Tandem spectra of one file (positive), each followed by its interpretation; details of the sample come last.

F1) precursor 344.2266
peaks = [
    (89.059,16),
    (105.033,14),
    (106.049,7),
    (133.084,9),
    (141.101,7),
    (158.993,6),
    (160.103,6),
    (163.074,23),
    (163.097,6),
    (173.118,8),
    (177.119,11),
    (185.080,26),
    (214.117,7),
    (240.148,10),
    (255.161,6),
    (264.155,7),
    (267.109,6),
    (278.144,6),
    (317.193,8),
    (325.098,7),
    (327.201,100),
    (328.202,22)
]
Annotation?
[M+NH4]+ of C14H30O8; best candidate, uncertain: heptaethylene glycol, OCCOCCOCCOCCOCCOCCOCCO. A better scan would help confirm this. It comes off at 2.2 min.
Possible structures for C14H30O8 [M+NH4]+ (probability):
- heptaethylene glycol, OCCOCCOCCOCCOCCOCCOCCO 57%
- not listed 43%
Peak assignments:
- 327.201: C14H31O8+ (loss of NH3)
- 185.080: C9H13O4+
- 173.118: C9H17O3+
- 163.097: C7H15O4+
- 163.074: C10H11O2+
- 105.033: C7H5O+
- 89.059: C4H9O2+

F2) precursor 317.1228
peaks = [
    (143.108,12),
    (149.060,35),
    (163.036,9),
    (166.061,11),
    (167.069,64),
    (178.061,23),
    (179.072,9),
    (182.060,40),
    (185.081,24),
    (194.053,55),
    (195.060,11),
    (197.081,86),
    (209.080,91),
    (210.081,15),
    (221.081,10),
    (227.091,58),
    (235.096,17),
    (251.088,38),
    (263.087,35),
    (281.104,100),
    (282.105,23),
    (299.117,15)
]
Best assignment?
Ion formula probably C14H21O8+. Possibly formed in the source. It comes off at 2.3 min.
Peak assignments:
- 281.104: C14H17O6+ (loss of 2 H2O)
- 235.096: C13H15O4+ (loss of CH6O4)
- 227.091: C11H15O5+ (loss of C3H6O3)
- 221.081: C12H13O4+ (loss of C2H8O4)
- 209.080: C11H13O4+
- 197.081: C10H13O4+
- 185.081: C9H13O4+
- 167.069: C9H11O3+
- 149.060: C9H9O2+

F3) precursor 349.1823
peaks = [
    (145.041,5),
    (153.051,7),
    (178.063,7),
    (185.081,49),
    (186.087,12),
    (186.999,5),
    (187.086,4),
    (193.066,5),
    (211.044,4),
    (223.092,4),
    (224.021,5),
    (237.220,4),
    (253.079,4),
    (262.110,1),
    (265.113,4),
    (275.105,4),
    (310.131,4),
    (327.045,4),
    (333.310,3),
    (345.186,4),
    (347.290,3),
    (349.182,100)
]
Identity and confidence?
Likely heptaethylene glycol, OCCOCCOCCOCCOCCOCCOCCO (C14H30O8, [M+Na]+). Likely class: Organooxygen compounds. This ion alone may not settle the call. It comes off at 2.1 min.
Peak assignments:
- 349.182: precursor
- 185.081: C9H13O4+

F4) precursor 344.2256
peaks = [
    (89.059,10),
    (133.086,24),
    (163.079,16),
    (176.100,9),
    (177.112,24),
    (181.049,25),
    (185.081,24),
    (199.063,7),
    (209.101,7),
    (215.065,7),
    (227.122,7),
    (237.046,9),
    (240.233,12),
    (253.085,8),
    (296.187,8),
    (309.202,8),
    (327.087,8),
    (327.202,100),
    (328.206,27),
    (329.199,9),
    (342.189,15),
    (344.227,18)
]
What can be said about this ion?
[M+NH4]+ of C14H30O8; best candidate, uncertain: heptaethylene glycol, OCCOCCOCCOCCOCCOCCOCCO. A better scan would help confirm this. It comes off at 2.2 min.
Possible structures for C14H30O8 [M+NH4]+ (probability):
- heptaethylene glycol, OCCOCCOCCOCCOCCOCCOCCO 57%
- not listed 43%
Peak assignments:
- 344.227: precursor
- 327.202: C14H31O8+ (loss of NH3)
- 185.081: C9H13O4+
- 177.112: C8H17O4+
- 133.086: C6H13O3+
- 89.059: C4H9O2+

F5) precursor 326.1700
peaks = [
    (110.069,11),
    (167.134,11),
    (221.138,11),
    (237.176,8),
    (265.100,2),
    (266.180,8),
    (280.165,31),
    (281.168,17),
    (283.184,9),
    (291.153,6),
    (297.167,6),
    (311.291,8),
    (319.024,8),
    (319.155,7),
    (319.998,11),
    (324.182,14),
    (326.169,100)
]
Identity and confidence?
Ion formula probably C15H24N3O5+. A better scan would help confirm this. It comes off at 2.1 min.

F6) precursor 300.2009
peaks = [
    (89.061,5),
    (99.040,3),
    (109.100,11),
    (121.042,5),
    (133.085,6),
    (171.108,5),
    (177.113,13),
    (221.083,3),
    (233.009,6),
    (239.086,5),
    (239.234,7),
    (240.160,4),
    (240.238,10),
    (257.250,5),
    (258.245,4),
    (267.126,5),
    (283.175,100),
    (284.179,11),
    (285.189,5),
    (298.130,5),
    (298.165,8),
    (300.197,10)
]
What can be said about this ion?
Ion formula probably C12H30NO7+. This ion alone may not settle the call. It comes off at 2.1 min.
Peak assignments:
- 283.175: C12H27O7+ (loss of NH3)
- 133.085: C6H13O3+
- 109.100: C8H13+
- 89.061: C4H9O2+

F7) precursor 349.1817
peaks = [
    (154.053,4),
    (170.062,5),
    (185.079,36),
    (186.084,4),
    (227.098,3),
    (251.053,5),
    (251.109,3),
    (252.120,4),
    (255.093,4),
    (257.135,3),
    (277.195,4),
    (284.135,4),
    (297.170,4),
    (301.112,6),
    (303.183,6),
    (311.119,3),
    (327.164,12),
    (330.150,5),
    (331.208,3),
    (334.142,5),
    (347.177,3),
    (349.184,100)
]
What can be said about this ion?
The ion is C14H30NaO8+. This ion alone may not settle the call. It comes off at 2.1 min.

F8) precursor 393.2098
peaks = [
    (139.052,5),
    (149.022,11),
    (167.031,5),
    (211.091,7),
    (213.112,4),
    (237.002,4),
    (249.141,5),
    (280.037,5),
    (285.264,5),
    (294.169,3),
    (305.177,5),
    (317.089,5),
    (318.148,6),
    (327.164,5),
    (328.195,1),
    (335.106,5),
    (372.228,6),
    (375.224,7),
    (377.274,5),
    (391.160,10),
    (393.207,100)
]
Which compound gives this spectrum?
The ion is C16H34NaO9+. This ion alone may not settle the call. It comes off at 2.1 min.

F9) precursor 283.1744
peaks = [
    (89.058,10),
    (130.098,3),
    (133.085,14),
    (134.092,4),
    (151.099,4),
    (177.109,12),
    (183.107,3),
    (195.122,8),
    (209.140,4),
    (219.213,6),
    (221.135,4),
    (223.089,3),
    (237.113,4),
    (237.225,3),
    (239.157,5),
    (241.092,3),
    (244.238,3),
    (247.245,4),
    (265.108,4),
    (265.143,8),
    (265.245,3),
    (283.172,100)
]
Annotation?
[M+H]+ of C12H26O7; best candidate, uncertain: Hexaethylene glycol, OCCOCCOCCOCCOCCOCCO. It comes off at 2.1 min.

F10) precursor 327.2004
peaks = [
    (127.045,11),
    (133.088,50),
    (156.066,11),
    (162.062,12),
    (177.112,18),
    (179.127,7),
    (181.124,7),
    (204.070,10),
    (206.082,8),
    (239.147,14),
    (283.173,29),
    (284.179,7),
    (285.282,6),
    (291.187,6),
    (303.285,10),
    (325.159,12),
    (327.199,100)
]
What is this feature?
The ion is C14H31O8+. It comes off at 2.3 min.

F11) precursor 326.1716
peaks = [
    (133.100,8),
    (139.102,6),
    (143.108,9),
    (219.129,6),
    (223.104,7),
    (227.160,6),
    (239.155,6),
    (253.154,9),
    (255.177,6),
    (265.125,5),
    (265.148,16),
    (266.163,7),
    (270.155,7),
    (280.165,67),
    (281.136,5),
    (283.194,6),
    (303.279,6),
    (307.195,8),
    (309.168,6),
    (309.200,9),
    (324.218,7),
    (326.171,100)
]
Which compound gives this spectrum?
Mass differences fit CH2O2 to 280.165. Low-mass fragments fit 143.108 C8H15O2+. It comes off at 2.1 min.

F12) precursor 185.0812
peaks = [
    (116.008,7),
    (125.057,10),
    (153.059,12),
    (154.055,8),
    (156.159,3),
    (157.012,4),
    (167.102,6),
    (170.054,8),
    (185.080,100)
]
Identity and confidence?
C9H13O4+; most likely C9H12O4 as [M+H]+. No structure assigned. It comes off at 2.2 min.

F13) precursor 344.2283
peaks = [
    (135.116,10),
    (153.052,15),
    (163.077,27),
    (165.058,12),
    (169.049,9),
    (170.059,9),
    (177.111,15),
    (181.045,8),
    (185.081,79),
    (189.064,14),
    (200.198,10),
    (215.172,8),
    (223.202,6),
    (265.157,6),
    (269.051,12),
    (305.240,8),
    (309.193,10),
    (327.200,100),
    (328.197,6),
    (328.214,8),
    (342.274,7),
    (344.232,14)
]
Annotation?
[M+NH4]+ of C14H30O8; best candidate, uncertain: heptaethylene glycol, OCCOCCOCCOCCOCCOCCOCCO. A better scan would help confirm this. It comes off at 2.2 min.
Possible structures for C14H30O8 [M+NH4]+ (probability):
- heptaethylene glycol, OCCOCCOCCOCCOCCOCCOCCO 56%
- not listed 44%
Peak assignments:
- 328.197: C13H30NO8+ (loss of CH4)
- 327.200: C14H31O8+ (loss of NH3)
- 185.081: C9H13O4+
- 177.111: C8H17O4+
- 169.049: C8H9O4+
- 135.116: C10H15+

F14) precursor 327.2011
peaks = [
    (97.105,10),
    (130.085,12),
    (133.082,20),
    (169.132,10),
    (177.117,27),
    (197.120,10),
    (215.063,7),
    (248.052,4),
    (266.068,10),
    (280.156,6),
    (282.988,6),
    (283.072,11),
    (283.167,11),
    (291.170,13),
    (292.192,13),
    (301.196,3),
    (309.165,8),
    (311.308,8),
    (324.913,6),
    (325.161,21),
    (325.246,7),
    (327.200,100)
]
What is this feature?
Ion formula probably C14H31O8+. It comes off at 2.2 min.

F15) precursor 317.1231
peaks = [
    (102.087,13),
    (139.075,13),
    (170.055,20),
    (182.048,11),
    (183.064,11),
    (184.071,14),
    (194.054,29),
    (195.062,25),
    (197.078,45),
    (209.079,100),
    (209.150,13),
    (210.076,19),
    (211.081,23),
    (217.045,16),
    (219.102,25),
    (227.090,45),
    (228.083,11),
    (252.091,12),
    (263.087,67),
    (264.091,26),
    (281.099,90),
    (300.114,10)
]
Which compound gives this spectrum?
The ion is C14H21O8+. A better scan would help confirm this. It comes off at 2.2 min.

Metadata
Organism or sample type: Homo sapiens
Instrument: maXis
Preparation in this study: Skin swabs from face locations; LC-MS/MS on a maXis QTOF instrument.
Treatment: Colgate facial cleanser
Material: facial skin swab
Time: day 1, 24 hours after first use
Data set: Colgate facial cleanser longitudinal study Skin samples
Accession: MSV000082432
